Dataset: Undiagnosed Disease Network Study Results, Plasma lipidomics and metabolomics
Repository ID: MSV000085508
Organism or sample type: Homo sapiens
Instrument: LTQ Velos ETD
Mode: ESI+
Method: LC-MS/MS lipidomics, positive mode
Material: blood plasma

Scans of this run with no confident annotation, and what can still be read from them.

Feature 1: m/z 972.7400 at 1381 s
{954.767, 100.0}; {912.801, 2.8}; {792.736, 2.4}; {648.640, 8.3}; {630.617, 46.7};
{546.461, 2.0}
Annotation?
Best ion formula, uncertain: C54H102NO13+. This scan alone may not settle the call. Much of the strong signal is not assigned to this ion.

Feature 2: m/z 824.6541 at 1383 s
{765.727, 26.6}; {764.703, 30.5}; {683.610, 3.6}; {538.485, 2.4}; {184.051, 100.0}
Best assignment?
Best ion formula, uncertain: C48H91NO7P+. This scan alone may not settle the call.
Peak formulas, by exact mass: 184.051 C12H8O2+•

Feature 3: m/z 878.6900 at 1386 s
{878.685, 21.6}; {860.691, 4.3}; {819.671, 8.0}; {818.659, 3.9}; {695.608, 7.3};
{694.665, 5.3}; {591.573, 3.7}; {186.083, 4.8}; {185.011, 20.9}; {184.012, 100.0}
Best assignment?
Best ion formula, uncertain: C52H95NO7P+. The selected precursor is its M+2 isotope peak.

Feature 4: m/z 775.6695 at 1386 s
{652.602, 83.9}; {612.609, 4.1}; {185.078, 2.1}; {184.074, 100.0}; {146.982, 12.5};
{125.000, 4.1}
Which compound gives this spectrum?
Tentatively the lipid SM 39:0;O2 (C44H91N2O6P, [M+H]+).
Peak formulas, by exact mass: 612.609 C42H78NO+; 184.074 C5H15NO4P+; 125.000 C2H6O4P+

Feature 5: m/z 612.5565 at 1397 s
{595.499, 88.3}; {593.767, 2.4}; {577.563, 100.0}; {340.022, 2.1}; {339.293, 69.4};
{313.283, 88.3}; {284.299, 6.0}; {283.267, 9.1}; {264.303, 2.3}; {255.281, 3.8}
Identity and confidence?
Composition C37H74NO5+; not identified further. This scan alone may not settle the call. Much of the strong signal is not assigned to this ion.

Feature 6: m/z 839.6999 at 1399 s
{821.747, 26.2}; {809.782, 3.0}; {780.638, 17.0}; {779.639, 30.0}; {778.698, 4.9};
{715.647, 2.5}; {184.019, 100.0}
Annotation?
Likely the lipid SM 44:3;O2 (C49H95N2O6P, [M+H]+). This scan alone may not settle the call.
Peak formulas, by exact mass: 780.638 C47H89O6P+•

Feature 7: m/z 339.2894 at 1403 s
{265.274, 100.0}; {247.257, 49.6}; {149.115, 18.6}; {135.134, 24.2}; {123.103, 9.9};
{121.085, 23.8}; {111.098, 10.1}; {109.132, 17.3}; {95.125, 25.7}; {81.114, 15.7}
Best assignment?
Composition C21H39O3+; not identified further. This scan alone may not settle the call. Much of the strong signal is not assigned to this ion.

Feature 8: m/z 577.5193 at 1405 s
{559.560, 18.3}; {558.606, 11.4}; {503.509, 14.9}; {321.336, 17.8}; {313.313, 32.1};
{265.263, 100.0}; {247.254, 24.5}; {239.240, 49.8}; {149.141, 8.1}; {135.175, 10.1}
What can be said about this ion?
Composition C37H69O4+; not identified further. This scan alone may not settle the call.

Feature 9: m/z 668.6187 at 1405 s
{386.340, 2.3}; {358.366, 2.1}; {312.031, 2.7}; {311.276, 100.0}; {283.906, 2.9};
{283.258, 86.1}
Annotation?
Best ion formula, uncertain: C41H82NO5+.

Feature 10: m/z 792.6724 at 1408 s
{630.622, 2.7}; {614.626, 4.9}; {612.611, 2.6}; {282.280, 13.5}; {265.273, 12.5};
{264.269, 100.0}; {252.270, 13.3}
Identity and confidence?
Likely the lipid HexCer 42:2;O2 (C48H91NO8, [M+H-H2O]+).
Peak formulas, by exact mass: 614.626 C42H80NO+; 282.280 C18H36NO+; 264.269 C18H34N+; 252.270 C17H34N+

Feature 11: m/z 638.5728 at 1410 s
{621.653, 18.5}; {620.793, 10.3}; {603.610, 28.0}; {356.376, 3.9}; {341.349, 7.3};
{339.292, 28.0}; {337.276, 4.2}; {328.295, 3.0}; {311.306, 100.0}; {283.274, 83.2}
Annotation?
Best ion formula, uncertain: C39H76NO5+. Much of the strong signal is not assigned to this ion.

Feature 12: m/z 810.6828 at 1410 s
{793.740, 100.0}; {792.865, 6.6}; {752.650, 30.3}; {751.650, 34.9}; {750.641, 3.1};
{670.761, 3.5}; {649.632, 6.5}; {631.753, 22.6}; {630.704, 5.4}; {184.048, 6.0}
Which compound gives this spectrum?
Best ion formula, uncertain: C48H92NO8+. This scan alone may not settle the call. Much of the strong signal is not assigned to this ion.

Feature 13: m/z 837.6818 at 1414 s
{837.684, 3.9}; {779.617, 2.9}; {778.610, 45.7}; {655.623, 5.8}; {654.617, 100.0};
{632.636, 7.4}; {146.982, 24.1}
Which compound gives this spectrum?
Likely the lipid SM 42:1;O2 (C47H95N2O6P, [M+Na]+).
Peak formulas, by exact mass: 837.684 precursor; 778.610 C44H86NNaO6P+ (C3H9N lost); 632.636 C42H82NO2+; 146.982 C2H5NaO4P+

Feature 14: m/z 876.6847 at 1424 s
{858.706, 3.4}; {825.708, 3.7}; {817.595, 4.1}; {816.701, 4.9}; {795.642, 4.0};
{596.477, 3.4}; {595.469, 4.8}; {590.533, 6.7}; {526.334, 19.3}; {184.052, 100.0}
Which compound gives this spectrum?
Tentatively the lipid PC O-44:6 (C52H94NO7P, [M+H]+). This scan alone may not settle the call.
Peak formulas, by exact mass: 595.469 C32H68O7P+; 590.533 C41H68NO+

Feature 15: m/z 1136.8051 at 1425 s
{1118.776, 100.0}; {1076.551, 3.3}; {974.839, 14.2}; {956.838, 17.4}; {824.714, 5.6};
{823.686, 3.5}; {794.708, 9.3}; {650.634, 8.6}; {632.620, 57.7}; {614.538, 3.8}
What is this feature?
Best ion formula, uncertain: C60H114NO18+. This scan alone may not settle the call.
Peak formulas, by exact mass: 1118.776 C60H110O18+•

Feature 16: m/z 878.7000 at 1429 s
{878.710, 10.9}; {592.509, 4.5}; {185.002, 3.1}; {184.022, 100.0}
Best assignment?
Best ion formula, uncertain: C52H97NO7P+. This scan alone may not settle the call. Much of the strong signal is not assigned to this ion.

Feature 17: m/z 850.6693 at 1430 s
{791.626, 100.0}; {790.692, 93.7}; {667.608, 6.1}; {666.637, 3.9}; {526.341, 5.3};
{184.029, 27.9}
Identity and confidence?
Best ion formula, uncertain: C50H93NO7P+. This scan alone may not settle the call.

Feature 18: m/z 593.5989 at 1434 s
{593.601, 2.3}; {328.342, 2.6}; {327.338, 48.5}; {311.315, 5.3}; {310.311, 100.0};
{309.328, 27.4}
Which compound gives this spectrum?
Likely CCCCCCCCCCCCCCCCCC(=O)NCCNC(=O)CCCCCCCCCCCCCCCCC or a close isomer (C38H76N2O2, [M+H]+). Class: Fatty Acyls.
Peak formulas, by exact mass: 593.601 precursor; 327.338 C20H43N2O+; 310.311 C20H40NO+; 309.328 C20H41N2+
Candidates for C38H76N2O2 [M+H]+, with the chance of each: CCCCCCCCCCCCCCCCCC(=O)NCCNC(=O)CCCCCCCCCCCCCCCCC, p=0.75; something else, p=0.25

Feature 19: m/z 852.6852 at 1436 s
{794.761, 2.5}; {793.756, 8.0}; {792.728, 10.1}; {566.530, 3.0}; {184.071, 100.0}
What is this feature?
Best ion formula, uncertain: C50H95NO7P+. This scan alone may not settle the call.

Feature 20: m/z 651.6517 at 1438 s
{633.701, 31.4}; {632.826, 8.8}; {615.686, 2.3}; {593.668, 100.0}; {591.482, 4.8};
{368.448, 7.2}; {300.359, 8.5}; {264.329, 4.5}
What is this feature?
Likely inorganic or metal-containing ion. This scan alone may not settle the call.

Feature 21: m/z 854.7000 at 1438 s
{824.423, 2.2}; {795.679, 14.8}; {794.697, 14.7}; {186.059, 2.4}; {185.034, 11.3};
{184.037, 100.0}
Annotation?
Likely formula C50H96NO7P ([M+H]+, ion C50H97NO7P+). This scan alone may not settle the call.
Peak formulas, by exact mass: 184.037 C4H11NO5P+

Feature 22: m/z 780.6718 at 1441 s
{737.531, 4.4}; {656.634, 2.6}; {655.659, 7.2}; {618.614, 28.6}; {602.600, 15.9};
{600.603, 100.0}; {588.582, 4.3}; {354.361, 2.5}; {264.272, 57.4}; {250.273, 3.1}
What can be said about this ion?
Best ion formula, uncertain: C47H90NO7+.

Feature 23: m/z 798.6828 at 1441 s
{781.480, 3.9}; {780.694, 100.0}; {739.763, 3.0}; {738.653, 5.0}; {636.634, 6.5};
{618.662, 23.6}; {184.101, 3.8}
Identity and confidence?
Best ion formula, uncertain: C47H92NO8+. This scan alone may not settle the call. Much of the strong signal is not assigned to this ion.

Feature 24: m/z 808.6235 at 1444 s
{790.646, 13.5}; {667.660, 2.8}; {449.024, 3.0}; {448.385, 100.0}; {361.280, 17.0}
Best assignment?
Composition C47H87NO7P+; not identified further. Class: Glycerophospholipids. This scan alone may not settle the call.

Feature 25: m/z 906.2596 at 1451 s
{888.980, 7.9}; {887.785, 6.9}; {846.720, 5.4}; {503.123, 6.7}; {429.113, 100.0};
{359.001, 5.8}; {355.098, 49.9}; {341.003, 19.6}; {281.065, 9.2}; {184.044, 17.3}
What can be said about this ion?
Likely siloxane background ion. This scan alone may not settle the call.

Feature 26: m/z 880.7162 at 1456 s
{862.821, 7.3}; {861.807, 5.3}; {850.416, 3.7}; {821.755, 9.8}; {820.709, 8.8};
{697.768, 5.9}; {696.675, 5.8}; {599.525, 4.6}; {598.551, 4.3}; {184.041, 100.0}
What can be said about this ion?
Best ion formula, uncertain: C52H99NO7P+. This scan alone may not settle the call.

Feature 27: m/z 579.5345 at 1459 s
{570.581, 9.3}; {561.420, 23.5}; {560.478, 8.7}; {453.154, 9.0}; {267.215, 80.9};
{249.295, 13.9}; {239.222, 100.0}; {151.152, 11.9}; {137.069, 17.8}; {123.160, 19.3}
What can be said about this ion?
Composition C37H71O4+; not identified further. This scan alone may not settle the call.

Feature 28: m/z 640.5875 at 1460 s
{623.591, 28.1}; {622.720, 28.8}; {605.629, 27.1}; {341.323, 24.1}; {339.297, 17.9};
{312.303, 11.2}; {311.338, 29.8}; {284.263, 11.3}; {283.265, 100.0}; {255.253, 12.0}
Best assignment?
Best ion formula, uncertain: C39H78NO5+.

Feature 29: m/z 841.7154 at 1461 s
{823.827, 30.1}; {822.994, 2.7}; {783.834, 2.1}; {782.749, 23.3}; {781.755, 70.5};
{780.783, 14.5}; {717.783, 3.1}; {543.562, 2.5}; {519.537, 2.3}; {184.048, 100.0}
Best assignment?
Best ion formula, uncertain: C49H98N2O6P+. This scan alone may not settle the call.

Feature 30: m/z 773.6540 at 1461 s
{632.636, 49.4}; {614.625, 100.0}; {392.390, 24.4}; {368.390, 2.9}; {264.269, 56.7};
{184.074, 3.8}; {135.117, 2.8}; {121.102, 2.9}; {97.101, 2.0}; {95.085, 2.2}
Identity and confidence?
Likely the lipid PE-Cer 42:1;O2 (C44H89N2O6P, [M+H]+).
Peak formulas, by exact mass: 632.636 C42H82NO2+; 614.625 C42H80NO+; 392.390 C26H50NO+; 264.269 C18H34N+

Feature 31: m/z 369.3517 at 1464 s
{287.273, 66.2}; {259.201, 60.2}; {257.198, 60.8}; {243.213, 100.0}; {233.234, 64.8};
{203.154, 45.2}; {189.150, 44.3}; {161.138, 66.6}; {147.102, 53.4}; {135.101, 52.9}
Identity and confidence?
Composition C27H45+; not identified further. This scan alone may not settle the call. Much of the strong signal is not assigned to this ion.

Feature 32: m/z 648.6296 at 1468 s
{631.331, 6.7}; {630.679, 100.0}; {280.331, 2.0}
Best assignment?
Composition C42H82NO3+; not identified further. This scan alone may not settle the call. Much of the strong signal is not assigned to this ion.

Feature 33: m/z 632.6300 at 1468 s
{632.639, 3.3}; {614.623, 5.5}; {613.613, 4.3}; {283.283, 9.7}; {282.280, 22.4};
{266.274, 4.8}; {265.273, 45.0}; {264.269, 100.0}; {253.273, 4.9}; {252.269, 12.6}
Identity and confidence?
Likely inorganic or metal-containing ion. This scan alone may not settle the call.

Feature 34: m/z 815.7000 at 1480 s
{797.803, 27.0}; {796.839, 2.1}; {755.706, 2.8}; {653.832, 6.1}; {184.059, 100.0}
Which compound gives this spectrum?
Best ion formula, uncertain: C47H96N2O6P+.
